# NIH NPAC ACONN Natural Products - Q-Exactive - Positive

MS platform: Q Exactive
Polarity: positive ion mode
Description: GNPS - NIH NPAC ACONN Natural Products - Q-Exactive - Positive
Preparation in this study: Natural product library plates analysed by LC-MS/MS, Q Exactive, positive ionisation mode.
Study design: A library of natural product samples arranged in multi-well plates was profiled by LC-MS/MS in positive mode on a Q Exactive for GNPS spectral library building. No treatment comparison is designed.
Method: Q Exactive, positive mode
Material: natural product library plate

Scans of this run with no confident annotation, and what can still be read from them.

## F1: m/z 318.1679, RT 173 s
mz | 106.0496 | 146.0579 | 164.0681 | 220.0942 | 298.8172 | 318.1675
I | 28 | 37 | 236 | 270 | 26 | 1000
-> Ion C16H25NNaO4+, likely [M+Na]+ of C16H25NO4; structure open. (p = 0.79).
Peaks:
- m/z 106.0496 C3H8NO3+
- m/z 146.0579 C7H9NNaO+
- m/z 164.0681 C7H11NNaO2+
- m/z 220.0942 C10H15NNaO3+ loss of C6H10O
- m/z 318.1675 C16H25NNaO4+ precursor

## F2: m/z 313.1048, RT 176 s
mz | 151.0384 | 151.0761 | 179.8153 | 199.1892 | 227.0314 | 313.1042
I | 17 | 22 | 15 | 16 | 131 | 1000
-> Tentative composition C16H18NaO5+. (p = 0.87).
Peaks:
- m/z 151.0384 C8H7O3+
- m/z 151.0761 C9H11O2+
- m/z 227.0314 C11H8NaO4+ loss of C5H10O
- m/z 313.1042 C16H18NaO5+ precursor

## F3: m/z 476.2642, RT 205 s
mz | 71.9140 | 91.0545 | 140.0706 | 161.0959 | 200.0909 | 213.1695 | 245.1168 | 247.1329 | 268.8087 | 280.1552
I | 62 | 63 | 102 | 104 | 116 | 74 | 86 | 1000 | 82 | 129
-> Tentative composition C26H38NO7+. (p = 0.72).
Peaks:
- m/z 91.0545 C7H7+
- m/z 140.0706 C7H10NO2+
- m/z 161.0959 C11H13O+
- m/z 200.0909 C9H14NO4+
- m/z 245.1168 C15H17O3+
- m/z 247.1329 C15H19O3+
- m/z 280.1552 C15H22NO4+

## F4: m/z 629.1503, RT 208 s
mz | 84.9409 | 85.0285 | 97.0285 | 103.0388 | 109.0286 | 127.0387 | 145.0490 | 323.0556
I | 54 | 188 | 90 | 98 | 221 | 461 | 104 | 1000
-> [M+H]+ of C30H28O15; a weak lead is CC(O)(CC(=O)O)CC(=O)OCC1OC(Oc2ccc3cc(Oc4ccc5ccc(=O)oc5c4)c(=O)oc3c2)C(O)C(O)C1O or something close to it. (p = 0.57).
Peaks:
- m/z 85.0285 C4H5O2+
- m/z 97.0285 C5H5O2+
- m/z 103.0388 C4H7O3+
- m/z 109.0286 C6H5O2+
- m/z 127.0387 C6H7O3+
- m/z 145.0490 C6H9O4+
- m/z 323.0556 C18H11O6+
Ranked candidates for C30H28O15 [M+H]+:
- CC(O)(CC(=O)O)CC(=O)OCC1OC(Oc2ccc3cc(Oc4ccc5ccc(=O)oc5c4)c(=O)oc3c2)C(O)C(O)C1O, p=57%
- not listed, p=43%

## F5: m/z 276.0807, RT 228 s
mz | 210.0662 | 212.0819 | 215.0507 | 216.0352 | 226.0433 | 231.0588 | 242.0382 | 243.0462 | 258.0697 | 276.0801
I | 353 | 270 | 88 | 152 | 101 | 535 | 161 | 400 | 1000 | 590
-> [M+H]+ of C13H13N3O2S; a weak lead is Collismycin A, COc1cc(-c2ccccn2)nc(C=NO)c1SC or something close to it. Likely class: Pyridines and derivatives. (p = 0.61).
Peaks:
- m/z 210.0662 C12H8N3O+ loss of CH6OS
- m/z 212.0819 C12H10N3O+ loss of CH4OS
- m/z 216.0352 C11H8N2OS+•
- m/z 226.0433 C12H8N3S+ loss of CH6O2
- m/z 231.0588 C12H11N2OS+ loss of CH3NO
- m/z 242.0382 C12H8N3OS+ loss of CH6O
- m/z 243.0462 C12H9N3OS+•
- m/z 258.0697 C13H12N3OS+ loss of H2O
- m/z 276.0801 C13H14N3O2S+ precursor
Ranked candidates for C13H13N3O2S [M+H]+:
- Collismycin A, COc1cc(-c2ccccn2)nc(C=NO)c1SC, p=37%
- not listed, p=63%

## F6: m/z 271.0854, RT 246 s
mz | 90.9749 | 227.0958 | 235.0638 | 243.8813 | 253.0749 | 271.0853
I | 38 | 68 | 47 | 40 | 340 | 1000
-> Neutral losses: H2O to 253.0749, 2 H2O to 235.0638, CO2 to 227.0958.

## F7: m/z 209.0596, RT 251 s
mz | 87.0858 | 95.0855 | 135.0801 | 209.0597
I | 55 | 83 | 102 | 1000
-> Tentative composition C14H9O2+. This ion alone may not settle the call.

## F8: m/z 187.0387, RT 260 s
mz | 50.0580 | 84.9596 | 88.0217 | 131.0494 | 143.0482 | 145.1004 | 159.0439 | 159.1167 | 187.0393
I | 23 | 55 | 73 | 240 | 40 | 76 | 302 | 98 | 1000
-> Ion C11H7O3+, likely [M+H]+ of C11H6O3; structure open. This scan alone may not settle the call. (p = 0.92).
Peaks:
- m/z 131.0494 C9H7O+ loss of C2O2
- m/z 143.0482 C10H7O+ loss of CO2
- m/z 159.0439 C10H7O2+ loss of CO
- m/z 187.0393 C11H7O3+ precursor
Ranked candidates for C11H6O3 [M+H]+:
- pyrano[3,2-b][1]benzofuran-2-one, O=c1ccc2oc3ccccc3c2o1, p=16%
- Psoralen, O=c1ccc2cc3ccoc3cc2o1, p=13%
- furo[2,3-g]chromen-2-one, O=c1cc2cc3occcc3cc2o1, p=5%
- Bakuchicin, O=c1ccc2c(ccc3ccoc32)o1, p=4%
- angelicin, O=c1ccc2ccc3occc3c2o1, p=4%
- not listed, p=58%

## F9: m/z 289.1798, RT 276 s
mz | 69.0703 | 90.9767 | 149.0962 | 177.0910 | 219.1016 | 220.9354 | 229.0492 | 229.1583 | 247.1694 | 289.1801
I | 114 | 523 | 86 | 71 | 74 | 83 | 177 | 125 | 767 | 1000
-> Tentative composition C18H25O3+. (p = 0.84).
Peaks:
- m/z 69.0703 C5H9+
- m/z 149.0962 C10H13O+
- m/z 177.0910 C11H13O2+
- m/z 219.1016 C13H15O3+ loss of C5H10
- m/z 229.1583 C16H21O+ loss of C2H4O2
- m/z 247.1694 C16H23O2+ loss of C2H2O
- m/z 289.1801 C18H25O3+ precursor

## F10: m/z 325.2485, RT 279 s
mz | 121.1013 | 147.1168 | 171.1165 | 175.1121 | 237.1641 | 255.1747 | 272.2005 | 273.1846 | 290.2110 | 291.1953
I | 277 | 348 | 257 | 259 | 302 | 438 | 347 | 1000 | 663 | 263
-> Tentative composition C18H33N2O3+. This spectrum alone may not be enough to confirm it. (p = 0.50).
Peaks:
- m/z 121.1013 C9H13+
- m/z 147.1168 C11H15+
- m/z 171.1165 C13H15+
- m/z 175.1121 C12H15O+
- m/z 272.2005 C18H26NO+ loss of 2 H2O + NH3
- m/z 290.2110 C18H28NO2+ loss of H2O + NH3

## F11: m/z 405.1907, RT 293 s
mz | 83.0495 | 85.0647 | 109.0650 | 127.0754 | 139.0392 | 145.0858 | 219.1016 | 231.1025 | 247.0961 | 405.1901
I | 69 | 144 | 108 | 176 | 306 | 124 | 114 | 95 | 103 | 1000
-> Ion C22H29O7+, likely [M+H]+ of C22H28O7; structure open. (p = 0.83).
Peaks:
- m/z 83.0495 C5H7O+
- m/z 85.0647 C5H9O+
- m/z 109.0650 C7H9O+
- m/z 127.0754 C7H11O2+
- m/z 139.0392 C7H7O3+
- m/z 145.0858 C7H13O3+
- m/z 219.1016 C13H15O3+
- m/z 231.1025 C14H15O3+
- m/z 247.0961 C14H15O4+
- m/z 405.1901 C22H29O7+ precursor
Ranked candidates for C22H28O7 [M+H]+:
- COc1cc(=O)oc(C=CC=CC=CC2OC3(C)C(C)OC(C)(C2O)C3O)c1C, p=14%
- Asteltoxin C, COc1cc(=O)oc(C=CC=CC=CC2OC3OC(C)C(C)(O)C3(C)C2O)c1C, p=7%
- COc1cc(C=CC=CC=CC2(C)OC3(C)C(C)OC(C)(C2O)C3O)oc(=O)c1, p=5%
- not listed, p=74%

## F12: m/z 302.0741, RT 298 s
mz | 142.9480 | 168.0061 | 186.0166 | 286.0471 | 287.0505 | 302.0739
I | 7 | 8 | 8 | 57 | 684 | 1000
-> Tentative composition C16H13O6+. The selected precursor is its M+1 isotope peak.

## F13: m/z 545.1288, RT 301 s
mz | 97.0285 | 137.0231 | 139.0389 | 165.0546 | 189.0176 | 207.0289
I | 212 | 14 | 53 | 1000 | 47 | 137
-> Candidate ion formulas, none certain: C26H25O13+ 0.89. The first would be C26H24O13 as [M+H]+. Assuming C26H25O13+: fragments: 207.0289 C10H7O5+, 165.0546 C9H9O3+, 139.0389 C7H7O3+, 97.0285 C5H5O2+.

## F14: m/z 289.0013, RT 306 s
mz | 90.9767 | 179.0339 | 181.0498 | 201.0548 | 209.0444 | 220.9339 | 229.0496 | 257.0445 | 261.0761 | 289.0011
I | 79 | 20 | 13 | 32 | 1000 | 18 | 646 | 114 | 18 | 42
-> Tentative composition C10H9O8S+. (p = 0.50).
Peaks:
- m/z 209.0444 C10H9O5+ loss of SO3
- m/z 289.0011 C10H9O8S+ precursor

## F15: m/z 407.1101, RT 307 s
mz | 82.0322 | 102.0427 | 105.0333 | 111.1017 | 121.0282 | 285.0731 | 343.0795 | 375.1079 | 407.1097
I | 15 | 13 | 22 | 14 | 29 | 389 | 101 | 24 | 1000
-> Tentative composition C21H20NaO7+. (p = 0.78).
Peaks:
- m/z 105.0333 C7H5O+
- m/z 121.0282 C7H5O2+
- m/z 285.0731 C14H14NaO5+
- m/z 343.0795 C16H16NaO7+ loss of C5H4
- m/z 407.1097 C21H20NaO7+ precursor

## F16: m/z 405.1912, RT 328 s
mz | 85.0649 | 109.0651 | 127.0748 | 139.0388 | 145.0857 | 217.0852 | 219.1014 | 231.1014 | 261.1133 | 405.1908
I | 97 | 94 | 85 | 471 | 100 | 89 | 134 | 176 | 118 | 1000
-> Ion C22H29O7+, likely [M+H]+ of C22H28O7; structure open. (p = 0.84).
Peaks:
- m/z 85.0649 C5H9O+
- m/z 109.0651 C7H9O+
- m/z 127.0748 C7H11O2+
- m/z 139.0388 C7H7O3+
- m/z 145.0857 C7H13O3+
- m/z 217.0852 C13H13O3+
- m/z 219.1014 C13H15O3+
- m/z 231.1014 C14H15O3+
- m/z 405.1908 C22H29O7+ precursor
Ranked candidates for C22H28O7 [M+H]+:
- COc1cc(=O)oc(C=CC=CC=CC2OC3(C)C(C)OC(C)(C2O)C3O)c1C, p=14%
- Asteltoxin C, COc1cc(=O)oc(C=CC=CC=CC2OC3OC(C)C(C)(O)C3(C)C2O)c1C, p=7%
- COc1cc(C=CC=CC=CC2(C)OC3(C)C(C)OC(C)(C2O)C3O)oc(=O)c1, p=5%
- not listed, p=74%

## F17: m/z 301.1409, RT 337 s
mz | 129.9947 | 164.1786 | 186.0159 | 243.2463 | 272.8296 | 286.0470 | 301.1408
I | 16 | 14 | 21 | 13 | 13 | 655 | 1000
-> Tentative composition C16H22NaO4+.

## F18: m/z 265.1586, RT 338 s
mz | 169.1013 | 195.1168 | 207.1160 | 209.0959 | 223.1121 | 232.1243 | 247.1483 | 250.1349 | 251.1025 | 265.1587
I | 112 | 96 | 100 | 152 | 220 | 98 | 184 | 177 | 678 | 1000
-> Tentative composition C19H21O+. (p = 0.79).
Peaks:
- m/z 169.1013 C13H13+ loss of C6H8O
- m/z 195.1168 C15H15+ loss of C4H6O
- m/z 207.1160 C16H15+ loss of C3H6O
- m/z 209.0959 C15H13O+ loss of C4H8
- m/z 223.1121 C16H15O+ loss of C3H6
- m/z 232.1243 C18H16+•
- m/z 247.1483 C19H19+ loss of H2O
- m/z 250.1349 C18H18O+•
- m/z 265.1587 C19H21O+ precursor

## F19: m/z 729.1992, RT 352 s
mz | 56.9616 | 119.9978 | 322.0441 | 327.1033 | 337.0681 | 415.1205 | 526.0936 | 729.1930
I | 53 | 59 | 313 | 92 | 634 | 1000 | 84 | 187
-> [M+Na]+ of C33H38O17; probably Isolinariinn C, COc1ccc(-c2cc(=O)c3c(O)c(OC)c(OC4OC(COC5OC(C)C(O)C(OC(C)=O)C5OC(C)=O)C(O)C(O)C4O)cc3o2)cc1 or a near isomer. (p = 0.81).
Peaks:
- m/z 322.0441 C16H11NaO6+•
- m/z 337.0681 C17H14NaO6+
- m/z 415.1205 C16H24NaO11+
- m/z 729.1930 C33H38NaO17+ precursor
Ranked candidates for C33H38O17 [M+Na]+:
- COc1ccc(-c2cc(=O)c3c(O)c(OC)c(OC4OC(COC5OC(C)C(OC(C)=O)C(O)C5OC(C)=O)C(O)C(O)C4O)cc3o2)cc1, p=30%
- Isolinariinn C, COc1ccc(-c2cc(=O)c3c(O)c(OC)c(OC4OC(COC5OC(C)C(O)C(OC(C)=O)C5OC(C)=O)C(O)C(O)C4O)cc3o2)cc1, p=25%
- COc1ccc(-c2cc(=O)c3c(O)c(OC)c(OC4OC(COC5OC(C)C(OC(C)=O)C(OC(C)=O)C5O)C(O)C(O)C4O)cc3o2)cc1, p=24%
- not listed, p=21%

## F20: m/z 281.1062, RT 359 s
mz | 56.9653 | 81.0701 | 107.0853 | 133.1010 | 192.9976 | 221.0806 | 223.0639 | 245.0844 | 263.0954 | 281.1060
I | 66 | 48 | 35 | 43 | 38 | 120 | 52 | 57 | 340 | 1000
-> Neutral losses: H2O to 263.0954, 2 H2O to 245.0844. Low-mass fragments fit 133.1010 C10H13+, 107.0853 C8H11+, 81.0701 C6H9+.

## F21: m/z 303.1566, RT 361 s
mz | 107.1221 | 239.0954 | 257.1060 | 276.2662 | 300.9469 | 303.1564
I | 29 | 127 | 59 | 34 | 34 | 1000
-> Tentative composition C16H24NaO4+.

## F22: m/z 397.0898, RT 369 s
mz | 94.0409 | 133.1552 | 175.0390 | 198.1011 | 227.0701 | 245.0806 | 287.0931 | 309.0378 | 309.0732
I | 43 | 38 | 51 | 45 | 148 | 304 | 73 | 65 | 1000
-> Tentative composition C19H18NaO8+. (p = 0.72).
Peaks:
- m/z 175.0390 C10H7O3+
- m/z 227.0701 C14H11O3+
- m/z 245.0806 C14H13O4+
- m/z 309.0378 C15H10NaO6+ loss of C4H8O2
- m/z 309.0732 C16H14NaO5+ loss of C3H4O3

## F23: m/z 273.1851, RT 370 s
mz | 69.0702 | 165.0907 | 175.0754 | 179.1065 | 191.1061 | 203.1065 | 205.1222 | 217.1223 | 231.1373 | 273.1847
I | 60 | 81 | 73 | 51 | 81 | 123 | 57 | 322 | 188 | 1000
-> Tentative composition C18H25O2+. This scan alone may not settle the call. (p = 0.59).
Peaks:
- m/z 69.0702 C5H9+
- m/z 165.0907 C10H13O2+
- m/z 175.0754 C11H11O2+ loss of C7H14
- m/z 179.1065 C11H15O2+ loss of C7H10
- m/z 191.1061 C12H15O2+ loss of C6H10
- m/z 203.1065 C13H15O2+ loss of C5H10
- m/z 205.1222 C13H17O2+ loss of C5H8
- m/z 217.1223 C14H17O2+ loss of C4H8
- m/z 231.1373 C15H19O2+ loss of C3H6
- m/z 273.1847 C18H25O2+ precursor

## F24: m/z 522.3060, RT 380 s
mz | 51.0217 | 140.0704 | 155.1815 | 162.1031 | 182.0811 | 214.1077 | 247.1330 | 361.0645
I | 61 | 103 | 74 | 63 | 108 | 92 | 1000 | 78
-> Ion C28H44NO8+, likely [M+H]+ of C28H43NO8; structure open. This ion alone may not settle the call. (p = 0.86).
Peaks:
- m/z 140.0704 C7H10NO2+
- m/z 182.0811 C9H12NO3+
- m/z 214.1077 C10H16NO4+
- m/z 247.1330 C15H19O3+

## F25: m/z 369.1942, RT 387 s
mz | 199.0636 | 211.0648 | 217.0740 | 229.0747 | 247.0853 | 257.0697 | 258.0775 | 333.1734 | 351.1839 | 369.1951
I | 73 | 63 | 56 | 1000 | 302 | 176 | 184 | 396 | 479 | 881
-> Reads as metal adduct ion. (p = 0.60)

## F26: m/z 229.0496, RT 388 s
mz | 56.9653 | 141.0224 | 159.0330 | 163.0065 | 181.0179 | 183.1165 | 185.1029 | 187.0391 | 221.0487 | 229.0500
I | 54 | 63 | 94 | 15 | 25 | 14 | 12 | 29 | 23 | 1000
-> Tentative composition C13H9O4+. Possibly formed in the source.

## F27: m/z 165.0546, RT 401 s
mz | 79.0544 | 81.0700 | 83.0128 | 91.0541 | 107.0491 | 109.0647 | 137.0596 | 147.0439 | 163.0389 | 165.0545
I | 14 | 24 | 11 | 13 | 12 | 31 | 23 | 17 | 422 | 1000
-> The ion is C9H9O3+.

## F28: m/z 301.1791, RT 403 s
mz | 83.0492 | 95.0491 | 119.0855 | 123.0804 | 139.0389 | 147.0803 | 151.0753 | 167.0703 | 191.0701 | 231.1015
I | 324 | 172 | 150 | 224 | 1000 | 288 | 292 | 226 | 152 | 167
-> Tentative composition C19H25O3+. (p = 0.84).
Peaks:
- m/z 83.0492 C5H7O+
- m/z 95.0491 C6H7O+
- m/z 119.0855 C9H11+
- m/z 123.0804 C8H11O+
- m/z 139.0389 C7H7O3+
- m/z 147.0803 C10H11O+
- m/z 151.0753 C9H11O2+
- m/z 167.0703 C9H11O3+
- m/z 191.0701 C11H11O3+
- m/z 231.1015 C14H15O3+ loss of C5H10
Ranked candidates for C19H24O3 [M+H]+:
- Testolactone, CC12CCC3C(CCC4=CC(=O)C=CC43C)C1CCC(=O)O2, p=11%
- adrenosterone, CC12CC(=O)C3C(CCC4=CC(=O)CCC43C)C1CCC2=O, p=5%
- CC12CC(=O)C3C(CCC4CC(=O)C=CC43C)C1CCC2=O, p=5%
- not listed, p=79%

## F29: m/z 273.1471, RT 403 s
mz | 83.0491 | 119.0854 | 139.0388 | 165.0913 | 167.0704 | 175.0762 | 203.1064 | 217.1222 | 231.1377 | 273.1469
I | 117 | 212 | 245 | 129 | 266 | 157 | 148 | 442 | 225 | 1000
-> Low-mass fragments fit 165.0913 C10H13O2+, 139.0388 C7H7O3+, 119.0854 C9H11+, 83.0491 C5H7O+.

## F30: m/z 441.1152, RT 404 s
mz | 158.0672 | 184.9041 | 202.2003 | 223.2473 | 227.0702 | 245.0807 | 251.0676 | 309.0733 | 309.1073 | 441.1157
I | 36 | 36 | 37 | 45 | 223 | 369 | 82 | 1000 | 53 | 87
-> Tentative composition C21H22NaO9+. (p = 0.85).
Peaks:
- m/z 227.0702 C14H11O3+
- m/z 245.0807 C14H13O4+
- m/z 251.0676 C14H12NaO3+
- m/z 309.0733 C16H14NaO5+
- m/z 441.1157 C21H22NaO9+ precursor

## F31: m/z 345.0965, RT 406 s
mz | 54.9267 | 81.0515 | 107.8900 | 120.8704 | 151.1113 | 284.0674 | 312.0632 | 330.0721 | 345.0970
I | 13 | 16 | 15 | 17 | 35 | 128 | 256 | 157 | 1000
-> [M+H]+ of C18H16O7; probably Eupatorin, COc1ccc(-c2cc(=O)c3c(O)c(OC)c(OC)cc3o2)cc1O or a near isomer. Likely class: Flavonoids. (p = 0.86).
Peaks:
- m/z 284.0674 C16H12O5+•
- m/z 312.0632 C17H12O6+•
- m/z 345.0970 C18H17O7+ precursor
Ranked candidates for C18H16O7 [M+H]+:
- Cirsilineol, COc1cc(-c2cc(=O)c3c(O)c(OC)c(OC)cc3o2)ccc1O, p=30%
- Eupatorin, COc1ccc(-c2cc(=O)c3c(O)c(OC)c(OC)cc3o2)cc1O, p=21%
- not listed, p=49%

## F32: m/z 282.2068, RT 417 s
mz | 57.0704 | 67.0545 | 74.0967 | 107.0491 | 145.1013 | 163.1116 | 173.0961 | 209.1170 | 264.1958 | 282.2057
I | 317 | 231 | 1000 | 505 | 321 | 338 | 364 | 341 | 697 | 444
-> Tentatively the lipid FA 12:3;O2 amide of isobutylamine (C16H27NO3, [M+H]+). (p = 0.72).
Peaks:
- m/z 57.0704 C4H9+
- m/z 67.0545 C5H7+
- m/z 74.0967 C4H12N+
- m/z 107.0491 C7H7O+
- m/z 145.1013 C11H13+
- m/z 163.1116 C11H15O+
- m/z 209.1170 C12H17O3+ loss of C4H11N
- m/z 264.1958 C16H26NO2+ loss of H2O
- m/z 282.2057 C16H28NO3+ precursor

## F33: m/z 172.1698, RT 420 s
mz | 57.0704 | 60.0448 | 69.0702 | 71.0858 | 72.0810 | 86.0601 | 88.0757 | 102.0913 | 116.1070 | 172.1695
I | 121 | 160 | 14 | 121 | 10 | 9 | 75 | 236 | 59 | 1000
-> Tentatively the lipid FA 10:0 amide (C10H21NO, [M+H]+). (p = 0.59).
Peaks:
- m/z 57.0704 C4H9+
- m/z 60.0448 C2H6NO+
- m/z 69.0702 C5H9+
- m/z 71.0858 C5H11+
- m/z 72.0810 C4H10N+
- m/z 88.0757 C4H10NO+ loss of C6H12
- m/z 102.0913 C5H12NO+ loss of C5H10
- m/z 116.1070 C6H14NO+ loss of C4H8
- m/z 172.1695 C10H22NO+ precursor

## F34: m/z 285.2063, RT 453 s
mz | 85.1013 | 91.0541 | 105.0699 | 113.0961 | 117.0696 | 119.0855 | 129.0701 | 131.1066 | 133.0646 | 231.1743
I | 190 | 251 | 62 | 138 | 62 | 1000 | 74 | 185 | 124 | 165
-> [M+H]+ of C16H28O4; a weak lead is Koninginin A, CCCCCCC1OC23OC1CCC2C(O)CCC3O or something close to it. (p = 0.57).
Peaks:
- m/z 85.1013 C6H13+
- m/z 91.0541 C7H7+
- m/z 105.0699 C8H9+
- m/z 113.0961 C7H13O+
- m/z 117.0696 C9H9+
- m/z 119.0855 C9H11+
- m/z 129.0701 C10H9+
- m/z 131.1066 C7H15O2+
- m/z 133.0646 C9H9O+
- m/z 231.1743 C16H23O+ loss of 3 H2O
Ranked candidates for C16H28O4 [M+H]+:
- Koninginin A, CCCCCCC1OC23OC1CCC2C(O)CCC3O, p=35%
- Koninginin C, CCCCCCC1OC23OC1CCC2CC(O)CC3O, p=10%
- CCCCCC(C)(O)C=CC1C(O)CC2OC(O)CC21, p=5%
- not listed, p=50%
